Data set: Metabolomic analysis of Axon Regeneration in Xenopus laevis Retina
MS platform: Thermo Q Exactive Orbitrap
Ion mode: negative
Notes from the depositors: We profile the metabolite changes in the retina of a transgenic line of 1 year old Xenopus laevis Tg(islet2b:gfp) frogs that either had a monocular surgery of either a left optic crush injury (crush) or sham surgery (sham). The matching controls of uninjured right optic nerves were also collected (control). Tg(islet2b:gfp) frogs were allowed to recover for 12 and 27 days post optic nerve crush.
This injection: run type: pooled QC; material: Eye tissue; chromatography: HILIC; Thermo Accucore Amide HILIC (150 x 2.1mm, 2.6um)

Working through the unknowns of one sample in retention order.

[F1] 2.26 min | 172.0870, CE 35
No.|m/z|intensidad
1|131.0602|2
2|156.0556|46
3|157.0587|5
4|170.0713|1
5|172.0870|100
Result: Best ion formula, uncertain: C10H10N3-.

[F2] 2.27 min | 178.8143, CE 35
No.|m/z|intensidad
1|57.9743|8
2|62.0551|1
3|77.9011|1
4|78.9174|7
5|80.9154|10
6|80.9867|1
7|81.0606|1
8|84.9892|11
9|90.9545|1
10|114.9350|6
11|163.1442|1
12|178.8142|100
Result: Likely inorganic or metal-containing ion. Confidence 0.80.

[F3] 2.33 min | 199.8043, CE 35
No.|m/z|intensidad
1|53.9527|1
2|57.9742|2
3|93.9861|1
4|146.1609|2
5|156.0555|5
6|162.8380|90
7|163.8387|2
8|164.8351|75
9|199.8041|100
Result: Likely inorganic or metal-containing ion. This scan alone may not settle the call. Confidence 0.78.

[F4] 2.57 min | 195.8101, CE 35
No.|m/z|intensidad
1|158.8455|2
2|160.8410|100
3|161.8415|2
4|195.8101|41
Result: Likely inorganic or metal-containing ion. Confidence 0.80.

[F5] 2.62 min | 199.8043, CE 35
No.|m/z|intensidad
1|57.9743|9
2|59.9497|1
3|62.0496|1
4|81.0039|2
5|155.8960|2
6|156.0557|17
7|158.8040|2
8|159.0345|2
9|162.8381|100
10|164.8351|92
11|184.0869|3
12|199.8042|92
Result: Likely inorganic or metal-containing ion. Confidence 0.80.

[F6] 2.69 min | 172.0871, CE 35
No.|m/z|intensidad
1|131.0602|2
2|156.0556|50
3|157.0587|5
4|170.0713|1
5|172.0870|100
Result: Best ion formula, uncertain: C10H10N3-.

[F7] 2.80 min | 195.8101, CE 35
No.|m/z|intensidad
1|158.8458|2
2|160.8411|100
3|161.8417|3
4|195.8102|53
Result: Likely inorganic or metal-containing ion. Confidence 0.80.

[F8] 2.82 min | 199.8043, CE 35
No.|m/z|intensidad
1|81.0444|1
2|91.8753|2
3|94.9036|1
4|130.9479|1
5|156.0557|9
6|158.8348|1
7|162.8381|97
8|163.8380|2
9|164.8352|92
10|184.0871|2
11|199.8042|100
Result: Likely inorganic or metal-containing ion. Confidence 0.80.

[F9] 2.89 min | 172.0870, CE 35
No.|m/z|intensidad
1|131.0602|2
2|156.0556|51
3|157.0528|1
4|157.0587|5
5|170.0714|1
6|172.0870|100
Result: Best ion formula, uncertain: C10H10N3-.

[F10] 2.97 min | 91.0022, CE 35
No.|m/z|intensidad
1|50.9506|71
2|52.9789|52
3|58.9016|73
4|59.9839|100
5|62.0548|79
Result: Likely inorganic or metal-containing ion. Confidence 0.65.

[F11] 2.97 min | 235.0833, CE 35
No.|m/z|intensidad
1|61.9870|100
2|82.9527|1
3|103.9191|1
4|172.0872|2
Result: Likely inorganic or metal-containing ion. Confidence 0.80.

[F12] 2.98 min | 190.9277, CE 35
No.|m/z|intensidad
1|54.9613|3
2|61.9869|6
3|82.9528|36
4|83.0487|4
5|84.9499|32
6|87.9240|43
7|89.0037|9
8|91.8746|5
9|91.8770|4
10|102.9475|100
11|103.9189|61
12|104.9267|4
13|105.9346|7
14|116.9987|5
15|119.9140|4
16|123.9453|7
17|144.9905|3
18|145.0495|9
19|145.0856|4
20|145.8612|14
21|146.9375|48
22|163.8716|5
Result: Likely inorganic or metal-containing ion. Confidence 0.80.

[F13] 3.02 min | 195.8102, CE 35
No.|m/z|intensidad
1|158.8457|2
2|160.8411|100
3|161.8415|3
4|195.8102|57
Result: Likely inorganic or metal-containing ion. Confidence 0.80.

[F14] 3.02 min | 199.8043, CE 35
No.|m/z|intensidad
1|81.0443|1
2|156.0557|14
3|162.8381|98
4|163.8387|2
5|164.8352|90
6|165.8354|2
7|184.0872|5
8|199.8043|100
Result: Likely inorganic or metal-containing ion. Confidence 0.80.

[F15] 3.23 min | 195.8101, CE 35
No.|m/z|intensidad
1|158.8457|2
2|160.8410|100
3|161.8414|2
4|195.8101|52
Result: Likely inorganic or metal-containing ion. Confidence 0.80.

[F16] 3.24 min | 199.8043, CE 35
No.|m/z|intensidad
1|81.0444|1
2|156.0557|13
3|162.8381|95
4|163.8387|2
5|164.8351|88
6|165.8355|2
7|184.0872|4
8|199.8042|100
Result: Likely inorganic or metal-containing ion. Confidence 0.80.

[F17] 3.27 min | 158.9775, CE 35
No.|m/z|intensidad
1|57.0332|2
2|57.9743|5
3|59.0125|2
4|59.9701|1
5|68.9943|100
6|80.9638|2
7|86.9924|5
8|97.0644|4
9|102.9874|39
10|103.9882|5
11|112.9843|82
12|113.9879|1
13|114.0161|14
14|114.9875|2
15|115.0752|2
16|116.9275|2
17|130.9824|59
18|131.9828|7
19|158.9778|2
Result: Likely inorganic or metal-containing ion. Confidence 0.80. The spectrum may be mixed.

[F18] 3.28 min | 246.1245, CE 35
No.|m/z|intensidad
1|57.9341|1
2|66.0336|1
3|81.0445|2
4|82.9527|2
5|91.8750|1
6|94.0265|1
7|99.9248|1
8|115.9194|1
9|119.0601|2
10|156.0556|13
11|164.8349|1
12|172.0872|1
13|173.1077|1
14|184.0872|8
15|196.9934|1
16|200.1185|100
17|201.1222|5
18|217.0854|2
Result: Candidate ion formulas, none certain: C13H16N3O2- 0.74. Assuming C13H16N3O2-: fragment formulas: 200.1185 C12H14N3-, 184.0872 C11H10N3-.

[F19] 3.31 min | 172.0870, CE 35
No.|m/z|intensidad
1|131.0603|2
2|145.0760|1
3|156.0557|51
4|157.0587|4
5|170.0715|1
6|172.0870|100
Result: Best ion formula, uncertain: C10H10N3-.

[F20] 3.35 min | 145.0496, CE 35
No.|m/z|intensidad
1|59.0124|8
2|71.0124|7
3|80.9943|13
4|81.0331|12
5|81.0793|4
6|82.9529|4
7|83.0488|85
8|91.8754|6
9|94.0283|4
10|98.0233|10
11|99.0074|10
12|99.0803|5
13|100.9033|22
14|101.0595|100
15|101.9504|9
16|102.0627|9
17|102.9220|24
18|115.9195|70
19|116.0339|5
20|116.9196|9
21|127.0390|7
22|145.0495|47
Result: The ion is C6H9O4-.

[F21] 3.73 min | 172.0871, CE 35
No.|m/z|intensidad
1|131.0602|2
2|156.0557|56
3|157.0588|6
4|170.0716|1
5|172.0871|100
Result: Best ion formula, uncertain: C10H10N3-.

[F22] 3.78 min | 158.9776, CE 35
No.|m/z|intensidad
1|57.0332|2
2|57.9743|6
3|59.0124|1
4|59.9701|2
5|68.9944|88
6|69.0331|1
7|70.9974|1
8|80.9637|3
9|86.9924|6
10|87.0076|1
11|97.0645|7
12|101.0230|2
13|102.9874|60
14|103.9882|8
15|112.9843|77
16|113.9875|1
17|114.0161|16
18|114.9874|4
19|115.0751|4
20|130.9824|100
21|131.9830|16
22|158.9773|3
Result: Likely inorganic or metal-containing ion. Confidence 0.80.
